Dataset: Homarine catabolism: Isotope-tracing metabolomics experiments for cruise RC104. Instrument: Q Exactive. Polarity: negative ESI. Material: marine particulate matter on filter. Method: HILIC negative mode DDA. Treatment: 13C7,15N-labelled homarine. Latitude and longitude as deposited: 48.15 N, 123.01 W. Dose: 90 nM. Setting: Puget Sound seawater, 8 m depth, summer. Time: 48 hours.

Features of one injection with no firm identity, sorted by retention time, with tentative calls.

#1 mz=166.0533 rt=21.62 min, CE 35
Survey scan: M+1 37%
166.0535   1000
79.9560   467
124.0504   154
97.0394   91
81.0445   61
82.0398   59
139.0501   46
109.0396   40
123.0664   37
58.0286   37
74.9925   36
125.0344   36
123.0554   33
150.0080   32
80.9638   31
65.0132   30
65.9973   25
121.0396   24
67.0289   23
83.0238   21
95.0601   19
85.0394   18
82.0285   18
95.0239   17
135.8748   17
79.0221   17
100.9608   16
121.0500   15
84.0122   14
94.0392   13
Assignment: Formula: undetermined. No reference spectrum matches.

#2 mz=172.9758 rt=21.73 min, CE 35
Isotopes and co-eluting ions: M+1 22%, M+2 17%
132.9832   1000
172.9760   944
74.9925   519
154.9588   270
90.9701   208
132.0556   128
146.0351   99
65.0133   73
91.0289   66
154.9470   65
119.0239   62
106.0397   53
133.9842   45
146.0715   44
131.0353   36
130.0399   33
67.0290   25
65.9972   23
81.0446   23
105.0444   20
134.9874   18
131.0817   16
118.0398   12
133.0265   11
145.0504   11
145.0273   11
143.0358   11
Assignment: Formula: undetermined. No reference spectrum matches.

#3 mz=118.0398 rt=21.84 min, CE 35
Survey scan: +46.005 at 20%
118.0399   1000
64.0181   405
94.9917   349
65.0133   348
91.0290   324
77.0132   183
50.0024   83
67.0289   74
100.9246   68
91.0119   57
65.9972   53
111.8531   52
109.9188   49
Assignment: Neutral losses: HCN to 91.0290. Low-mass fragments fit 91.0290 C5H3N2-. Formula: undetermined. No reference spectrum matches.

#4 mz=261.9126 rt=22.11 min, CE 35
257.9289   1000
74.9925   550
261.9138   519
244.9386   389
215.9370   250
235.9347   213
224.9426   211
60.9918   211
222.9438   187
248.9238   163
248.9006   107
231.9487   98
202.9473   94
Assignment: Likely inorganic or metal-containing ion. Estimated probability 0.80.

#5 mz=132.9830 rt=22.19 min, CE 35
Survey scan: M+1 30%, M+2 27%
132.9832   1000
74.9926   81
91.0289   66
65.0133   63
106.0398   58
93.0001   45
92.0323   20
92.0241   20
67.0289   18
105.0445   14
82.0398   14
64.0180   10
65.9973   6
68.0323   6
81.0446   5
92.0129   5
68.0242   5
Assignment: Formula: undetermined. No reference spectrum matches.

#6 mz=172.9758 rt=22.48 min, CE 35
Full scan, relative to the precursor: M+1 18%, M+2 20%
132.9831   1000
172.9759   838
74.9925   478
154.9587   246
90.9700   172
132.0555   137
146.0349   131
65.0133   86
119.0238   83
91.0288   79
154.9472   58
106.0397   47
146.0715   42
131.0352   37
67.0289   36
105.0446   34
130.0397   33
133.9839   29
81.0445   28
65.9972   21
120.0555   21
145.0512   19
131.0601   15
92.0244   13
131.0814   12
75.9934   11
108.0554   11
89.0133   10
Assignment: Formula: undetermined. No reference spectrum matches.

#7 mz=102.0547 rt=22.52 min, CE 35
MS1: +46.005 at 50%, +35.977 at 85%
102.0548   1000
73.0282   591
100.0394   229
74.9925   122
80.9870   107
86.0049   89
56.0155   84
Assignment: Low-mass fragments fit 100.0394 C4H6NO2-, 73.0282 C3H5O2-. Formula: undetermined. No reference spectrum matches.

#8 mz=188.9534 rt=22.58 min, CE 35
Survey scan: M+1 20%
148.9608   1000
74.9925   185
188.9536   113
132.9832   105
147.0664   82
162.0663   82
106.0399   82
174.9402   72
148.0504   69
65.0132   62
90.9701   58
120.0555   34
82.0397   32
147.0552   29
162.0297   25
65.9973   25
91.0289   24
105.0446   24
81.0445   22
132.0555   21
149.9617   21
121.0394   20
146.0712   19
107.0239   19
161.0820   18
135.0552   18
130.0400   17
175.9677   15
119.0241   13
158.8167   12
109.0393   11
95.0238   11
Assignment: Formula: undetermined. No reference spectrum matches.
